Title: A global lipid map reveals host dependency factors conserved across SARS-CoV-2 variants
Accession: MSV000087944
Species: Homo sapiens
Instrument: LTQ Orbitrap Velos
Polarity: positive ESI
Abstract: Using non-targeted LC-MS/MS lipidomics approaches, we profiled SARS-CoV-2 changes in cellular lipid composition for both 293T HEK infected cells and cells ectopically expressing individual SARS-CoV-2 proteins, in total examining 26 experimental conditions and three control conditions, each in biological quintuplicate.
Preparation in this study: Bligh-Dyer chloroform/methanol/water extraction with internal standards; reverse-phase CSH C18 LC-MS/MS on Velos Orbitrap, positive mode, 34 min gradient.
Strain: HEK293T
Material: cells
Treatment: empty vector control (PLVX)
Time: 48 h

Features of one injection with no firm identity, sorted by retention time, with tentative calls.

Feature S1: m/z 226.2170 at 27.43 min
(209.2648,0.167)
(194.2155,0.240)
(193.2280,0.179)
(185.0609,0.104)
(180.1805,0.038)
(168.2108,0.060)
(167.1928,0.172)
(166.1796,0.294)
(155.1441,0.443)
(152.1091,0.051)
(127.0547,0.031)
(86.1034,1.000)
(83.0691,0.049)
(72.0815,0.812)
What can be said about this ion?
Tentative composition C14H28NO+. This scan alone may not settle the call. Some main peaks are unassigned, so the spectrum may be mixed.

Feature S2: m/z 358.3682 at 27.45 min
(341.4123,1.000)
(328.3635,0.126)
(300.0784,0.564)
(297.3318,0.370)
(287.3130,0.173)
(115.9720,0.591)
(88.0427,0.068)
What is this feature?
Tentative composition C22H48NO2+.

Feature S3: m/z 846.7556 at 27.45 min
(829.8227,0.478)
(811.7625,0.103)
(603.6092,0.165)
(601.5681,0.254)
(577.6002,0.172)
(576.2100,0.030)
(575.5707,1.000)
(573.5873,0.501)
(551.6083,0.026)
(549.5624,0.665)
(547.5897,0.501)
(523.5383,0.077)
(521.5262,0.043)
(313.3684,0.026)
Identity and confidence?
Tentative composition C53H100NO6+.

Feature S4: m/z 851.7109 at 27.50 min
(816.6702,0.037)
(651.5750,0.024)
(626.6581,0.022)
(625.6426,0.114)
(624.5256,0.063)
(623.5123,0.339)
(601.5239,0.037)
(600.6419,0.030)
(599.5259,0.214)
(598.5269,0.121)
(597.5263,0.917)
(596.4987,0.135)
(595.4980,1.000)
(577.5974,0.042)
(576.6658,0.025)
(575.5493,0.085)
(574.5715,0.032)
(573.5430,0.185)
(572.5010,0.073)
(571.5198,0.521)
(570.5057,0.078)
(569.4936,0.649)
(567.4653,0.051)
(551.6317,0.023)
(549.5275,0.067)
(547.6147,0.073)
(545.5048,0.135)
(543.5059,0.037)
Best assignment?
Tentative composition C53H96NaO6+.

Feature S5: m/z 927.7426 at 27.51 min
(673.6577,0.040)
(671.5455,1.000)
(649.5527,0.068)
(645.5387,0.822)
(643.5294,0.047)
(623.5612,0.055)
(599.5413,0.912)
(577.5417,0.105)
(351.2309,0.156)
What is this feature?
Ion formula C59H100NaO6+; adduct and structure open. This scan alone may not settle the call.

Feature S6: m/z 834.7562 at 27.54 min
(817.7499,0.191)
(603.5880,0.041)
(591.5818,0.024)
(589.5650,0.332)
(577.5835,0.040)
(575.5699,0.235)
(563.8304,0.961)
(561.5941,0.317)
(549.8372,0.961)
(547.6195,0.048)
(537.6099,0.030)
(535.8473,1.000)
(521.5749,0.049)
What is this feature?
Tentative composition C52H100NO6+. This scan alone may not settle the call. Some main peaks are unassigned, so the spectrum may be mixed.

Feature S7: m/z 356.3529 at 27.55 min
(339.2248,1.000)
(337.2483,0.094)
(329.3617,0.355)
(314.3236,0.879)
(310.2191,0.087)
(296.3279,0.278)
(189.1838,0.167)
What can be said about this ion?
Tentative composition C22H46NO2+. Some main peaks are unassigned, so the spectrum may be mixed.

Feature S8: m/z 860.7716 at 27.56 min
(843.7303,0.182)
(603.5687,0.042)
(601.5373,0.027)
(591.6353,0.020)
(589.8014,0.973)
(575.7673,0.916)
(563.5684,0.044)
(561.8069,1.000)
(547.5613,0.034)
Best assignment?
Tentative composition C54H102NO6+. Some main peaks are unassigned, so the spectrum may be mixed.

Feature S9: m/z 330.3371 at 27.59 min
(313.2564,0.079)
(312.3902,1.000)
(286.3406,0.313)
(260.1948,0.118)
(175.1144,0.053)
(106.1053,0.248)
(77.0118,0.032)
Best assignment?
Tentative composition C20H44NO2+. Some main peaks are unassigned, so the spectrum may be mixed.

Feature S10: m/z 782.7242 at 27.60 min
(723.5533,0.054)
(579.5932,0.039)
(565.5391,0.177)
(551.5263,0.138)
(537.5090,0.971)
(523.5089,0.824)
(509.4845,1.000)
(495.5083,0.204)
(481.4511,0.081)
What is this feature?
Ion formula C48H96NO6+; adduct and structure open. This scan alone may not settle the call.

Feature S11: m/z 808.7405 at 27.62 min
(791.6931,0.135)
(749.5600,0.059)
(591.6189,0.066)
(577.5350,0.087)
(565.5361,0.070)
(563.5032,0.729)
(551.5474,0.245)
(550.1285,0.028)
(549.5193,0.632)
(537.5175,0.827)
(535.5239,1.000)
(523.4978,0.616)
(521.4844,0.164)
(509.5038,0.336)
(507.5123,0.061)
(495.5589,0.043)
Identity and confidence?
Tentative composition C50H98NO6+.

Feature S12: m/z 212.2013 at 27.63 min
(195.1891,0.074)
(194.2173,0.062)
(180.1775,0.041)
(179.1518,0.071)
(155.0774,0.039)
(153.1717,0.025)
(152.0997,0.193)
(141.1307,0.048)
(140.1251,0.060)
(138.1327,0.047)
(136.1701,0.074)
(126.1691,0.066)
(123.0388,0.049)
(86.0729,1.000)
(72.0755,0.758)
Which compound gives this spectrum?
Tentative composition C13H26NO+. Confidence 0.70.

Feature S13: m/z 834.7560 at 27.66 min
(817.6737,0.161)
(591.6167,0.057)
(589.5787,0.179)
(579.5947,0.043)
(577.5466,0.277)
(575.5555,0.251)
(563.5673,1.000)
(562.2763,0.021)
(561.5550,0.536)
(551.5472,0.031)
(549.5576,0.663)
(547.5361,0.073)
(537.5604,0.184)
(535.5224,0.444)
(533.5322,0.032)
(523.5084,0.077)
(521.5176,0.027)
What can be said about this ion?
Tentative composition C52H100NO6+.

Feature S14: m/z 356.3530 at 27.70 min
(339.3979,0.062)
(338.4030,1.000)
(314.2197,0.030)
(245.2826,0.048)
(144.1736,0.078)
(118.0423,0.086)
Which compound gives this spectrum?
Tentative composition C22H46NO2+. Some main peaks are unassigned, so the spectrum may be mixed.

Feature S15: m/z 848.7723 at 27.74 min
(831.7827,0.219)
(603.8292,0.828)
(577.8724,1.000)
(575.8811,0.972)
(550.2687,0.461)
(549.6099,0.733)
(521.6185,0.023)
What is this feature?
Tentative composition C53H102NO6+. This scan alone may not settle the call. Some main peaks are unassigned, so the spectrum may be mixed.

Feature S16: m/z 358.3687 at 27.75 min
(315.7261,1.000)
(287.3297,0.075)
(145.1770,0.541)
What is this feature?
Tentative composition C22H48NO2+.
